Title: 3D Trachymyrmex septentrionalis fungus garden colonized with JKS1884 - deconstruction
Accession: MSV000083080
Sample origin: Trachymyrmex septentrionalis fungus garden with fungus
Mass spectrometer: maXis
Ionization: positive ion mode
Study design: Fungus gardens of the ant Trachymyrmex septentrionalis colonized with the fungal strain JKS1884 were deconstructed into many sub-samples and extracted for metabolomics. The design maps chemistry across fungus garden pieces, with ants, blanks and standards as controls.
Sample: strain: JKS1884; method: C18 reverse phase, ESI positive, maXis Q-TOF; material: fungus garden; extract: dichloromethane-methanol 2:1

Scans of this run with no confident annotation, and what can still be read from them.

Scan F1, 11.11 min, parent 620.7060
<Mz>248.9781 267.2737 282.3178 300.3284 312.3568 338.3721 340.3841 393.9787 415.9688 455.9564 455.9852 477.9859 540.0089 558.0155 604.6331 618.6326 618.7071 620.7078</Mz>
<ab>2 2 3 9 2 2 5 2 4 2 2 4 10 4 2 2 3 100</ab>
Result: Likely inorganic or metal-containing ion. This scan alone may not settle the call.

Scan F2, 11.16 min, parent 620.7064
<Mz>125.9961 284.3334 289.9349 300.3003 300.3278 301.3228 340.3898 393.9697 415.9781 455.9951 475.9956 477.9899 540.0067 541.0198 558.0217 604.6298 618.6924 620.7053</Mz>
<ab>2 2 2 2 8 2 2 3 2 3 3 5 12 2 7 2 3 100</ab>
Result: Likely inorganic or metal-containing ion. This scan alone may not settle the call.

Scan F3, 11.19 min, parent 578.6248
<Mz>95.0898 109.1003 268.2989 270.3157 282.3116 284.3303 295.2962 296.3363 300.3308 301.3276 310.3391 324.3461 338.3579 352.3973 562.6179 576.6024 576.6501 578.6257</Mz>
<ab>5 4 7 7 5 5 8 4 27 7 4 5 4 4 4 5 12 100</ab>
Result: Best ion formula, uncertain: C39H80NO+. This scan alone may not settle the call.

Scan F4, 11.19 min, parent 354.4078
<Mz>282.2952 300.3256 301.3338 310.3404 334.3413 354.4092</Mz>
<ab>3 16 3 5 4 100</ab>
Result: Best ion formula, uncertain: C24H52N+. This scan alone may not settle the call.

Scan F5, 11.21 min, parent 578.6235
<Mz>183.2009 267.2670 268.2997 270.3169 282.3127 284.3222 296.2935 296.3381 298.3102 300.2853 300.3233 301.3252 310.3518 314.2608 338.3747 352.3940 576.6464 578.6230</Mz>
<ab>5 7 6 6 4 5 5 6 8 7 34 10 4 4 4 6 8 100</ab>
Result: Best ion formula, uncertain: C39H80NO+. This scan alone may not settle the call.

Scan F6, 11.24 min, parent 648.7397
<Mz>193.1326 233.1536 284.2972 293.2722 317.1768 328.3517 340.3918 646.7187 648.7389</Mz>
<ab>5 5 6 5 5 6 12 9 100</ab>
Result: Best ion formula, uncertain: C45H94N+. This scan alone may not settle the call.

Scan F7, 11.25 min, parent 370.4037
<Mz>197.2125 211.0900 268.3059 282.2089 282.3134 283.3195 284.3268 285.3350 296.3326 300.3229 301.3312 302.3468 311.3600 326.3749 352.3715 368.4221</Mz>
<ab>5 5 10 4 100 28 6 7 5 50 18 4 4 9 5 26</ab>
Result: Best ion formula, uncertain: C24H52NO+. This scan alone may not settle the call.

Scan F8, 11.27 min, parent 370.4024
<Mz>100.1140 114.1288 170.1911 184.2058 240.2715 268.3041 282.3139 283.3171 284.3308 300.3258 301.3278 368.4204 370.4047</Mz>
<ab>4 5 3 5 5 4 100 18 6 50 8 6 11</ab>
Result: Best ion formula, uncertain: C24H52NO+. This scan alone may not settle the call.

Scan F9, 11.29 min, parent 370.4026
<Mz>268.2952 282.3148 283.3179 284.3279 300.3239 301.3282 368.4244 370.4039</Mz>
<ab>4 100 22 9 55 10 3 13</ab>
<ann>"" "C19H40N+ (loss of C5H12O)" "" "" "" "" "" "precursor"</ann>
Result: Best ion formula, uncertain: C24H52NO+. This scan alone may not settle the call.

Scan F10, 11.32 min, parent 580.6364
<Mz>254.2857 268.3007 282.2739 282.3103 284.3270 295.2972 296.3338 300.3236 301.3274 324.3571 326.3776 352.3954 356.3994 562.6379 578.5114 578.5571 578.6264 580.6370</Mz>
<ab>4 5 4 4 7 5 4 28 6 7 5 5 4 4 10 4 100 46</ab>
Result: Best ion formula, uncertain: C39H82NO+. This scan alone may not settle the call.

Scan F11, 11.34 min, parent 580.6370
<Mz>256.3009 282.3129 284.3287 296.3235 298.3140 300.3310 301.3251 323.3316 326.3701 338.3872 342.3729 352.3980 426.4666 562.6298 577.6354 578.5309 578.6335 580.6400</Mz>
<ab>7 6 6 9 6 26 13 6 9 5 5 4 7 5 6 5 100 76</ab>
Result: Best ion formula, uncertain: C39H82NO+. This scan alone may not settle the call. Much of the strong signal is not assigned to this ion.

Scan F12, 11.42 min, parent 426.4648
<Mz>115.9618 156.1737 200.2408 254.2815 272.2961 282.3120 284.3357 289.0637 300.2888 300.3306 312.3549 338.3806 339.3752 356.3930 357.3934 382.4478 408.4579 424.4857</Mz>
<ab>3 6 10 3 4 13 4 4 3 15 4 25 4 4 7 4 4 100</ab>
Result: Ion formula C28H60NO+; adduct and structure open. This scan alone may not settle the call. Much of the strong signal is not assigned to this ion.

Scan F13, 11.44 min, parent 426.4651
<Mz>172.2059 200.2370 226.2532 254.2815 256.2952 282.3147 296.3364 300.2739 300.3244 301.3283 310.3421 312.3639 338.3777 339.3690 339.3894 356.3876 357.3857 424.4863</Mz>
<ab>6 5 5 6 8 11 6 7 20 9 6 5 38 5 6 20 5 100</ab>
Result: Best ion formula, uncertain: C28H60NO+. This scan alone may not settle the call.

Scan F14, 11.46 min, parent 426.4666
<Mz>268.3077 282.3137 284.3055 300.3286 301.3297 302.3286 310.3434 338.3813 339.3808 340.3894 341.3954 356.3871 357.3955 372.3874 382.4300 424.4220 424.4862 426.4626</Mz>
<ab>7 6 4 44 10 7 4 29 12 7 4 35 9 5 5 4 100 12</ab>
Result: Best ion formula, uncertain: C28H60NO+. This scan alone may not settle the call.

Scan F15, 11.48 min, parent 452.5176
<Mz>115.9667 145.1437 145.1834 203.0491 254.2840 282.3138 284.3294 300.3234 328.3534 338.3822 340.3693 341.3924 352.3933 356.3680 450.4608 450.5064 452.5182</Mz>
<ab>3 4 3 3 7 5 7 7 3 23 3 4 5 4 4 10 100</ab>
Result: Best ion formula, uncertain: C31H66N+. This scan alone may not settle the call.

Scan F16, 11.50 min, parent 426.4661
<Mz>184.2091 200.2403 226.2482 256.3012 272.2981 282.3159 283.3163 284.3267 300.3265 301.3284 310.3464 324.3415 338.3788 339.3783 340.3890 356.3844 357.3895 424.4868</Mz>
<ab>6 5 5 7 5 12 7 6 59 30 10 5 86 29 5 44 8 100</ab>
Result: Best ion formula, uncertain: C28H60NO+. This scan alone may not settle the call.

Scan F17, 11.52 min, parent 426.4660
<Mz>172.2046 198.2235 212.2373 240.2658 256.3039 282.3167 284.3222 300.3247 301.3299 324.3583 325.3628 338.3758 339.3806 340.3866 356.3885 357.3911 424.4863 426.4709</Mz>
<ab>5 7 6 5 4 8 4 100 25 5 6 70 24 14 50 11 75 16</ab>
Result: Best ion formula, uncertain: C28H60NO+. This scan alone may not settle the call.

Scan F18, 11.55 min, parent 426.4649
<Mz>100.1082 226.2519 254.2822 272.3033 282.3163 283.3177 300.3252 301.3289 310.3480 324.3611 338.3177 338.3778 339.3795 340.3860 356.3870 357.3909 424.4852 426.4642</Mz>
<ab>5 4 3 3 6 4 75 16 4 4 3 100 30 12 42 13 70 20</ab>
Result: Best ion formula, uncertain: C28H60NO+. This scan alone may not settle the call.

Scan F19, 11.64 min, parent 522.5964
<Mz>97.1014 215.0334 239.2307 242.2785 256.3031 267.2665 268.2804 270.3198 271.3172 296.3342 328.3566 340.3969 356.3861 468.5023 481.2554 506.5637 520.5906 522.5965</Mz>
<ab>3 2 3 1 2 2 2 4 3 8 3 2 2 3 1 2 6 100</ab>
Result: Ion formula C36H76N+; adduct and structure open. This scan alone may not settle the call.

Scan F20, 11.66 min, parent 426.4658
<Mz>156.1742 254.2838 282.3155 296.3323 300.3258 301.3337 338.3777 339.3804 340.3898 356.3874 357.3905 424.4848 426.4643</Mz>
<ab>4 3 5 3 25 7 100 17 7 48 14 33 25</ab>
<ann>"" "" "C19H40N+ (loss of C9H20O)" "" "C19H42NO+ (loss of C9H18)" "" "C23H48N+ (loss of C5H12O)" "" "" "C23H50NO+ (loss of C5H10)" "" "" "precursor"</ann>
Result: Ion formula C28H60NO+; adduct and structure open. Class: Organonitrogen compounds. This scan alone may not settle the call.

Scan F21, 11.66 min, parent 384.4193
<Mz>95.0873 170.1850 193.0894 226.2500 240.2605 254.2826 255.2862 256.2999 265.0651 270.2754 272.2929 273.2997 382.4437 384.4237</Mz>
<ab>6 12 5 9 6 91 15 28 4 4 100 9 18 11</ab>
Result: Ion formula C25H54NO+; adduct and structure open. This scan alone may not settle the call.

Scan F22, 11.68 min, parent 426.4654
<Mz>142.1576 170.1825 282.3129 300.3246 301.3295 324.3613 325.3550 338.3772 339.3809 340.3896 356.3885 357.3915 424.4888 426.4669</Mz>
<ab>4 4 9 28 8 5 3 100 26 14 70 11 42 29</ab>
<ann>"" "" "" "" "" "C22H46N+ (loss of C6H14O)" "" "C23H48N+ (loss of C5H12O)" "" "" "C23H50NO+ (loss of C5H10)" "" "" "precursor"</ann>
Result: Ion formula C28H60NO+; adduct and structure open. Class: Organonitrogen compounds. This scan alone may not settle the call.

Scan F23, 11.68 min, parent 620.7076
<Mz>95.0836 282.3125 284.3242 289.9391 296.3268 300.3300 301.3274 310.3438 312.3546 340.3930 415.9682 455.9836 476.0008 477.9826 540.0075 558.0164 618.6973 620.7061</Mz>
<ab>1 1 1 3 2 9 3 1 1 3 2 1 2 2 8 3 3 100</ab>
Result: Likely inorganic or metal-containing ion. This scan alone may not settle the call.

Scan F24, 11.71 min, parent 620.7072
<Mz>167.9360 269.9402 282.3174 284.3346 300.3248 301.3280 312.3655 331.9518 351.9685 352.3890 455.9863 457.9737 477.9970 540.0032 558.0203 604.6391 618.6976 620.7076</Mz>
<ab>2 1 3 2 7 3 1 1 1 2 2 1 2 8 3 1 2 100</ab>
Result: Likely inorganic or metal-containing ion. This scan alone may not settle the call.

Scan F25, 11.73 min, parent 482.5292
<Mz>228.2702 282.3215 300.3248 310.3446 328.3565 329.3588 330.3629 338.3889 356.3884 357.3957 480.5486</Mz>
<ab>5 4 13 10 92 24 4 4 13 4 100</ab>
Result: Ion formula C32H68NO+; adduct and structure open. This scan alone may not settle the call.
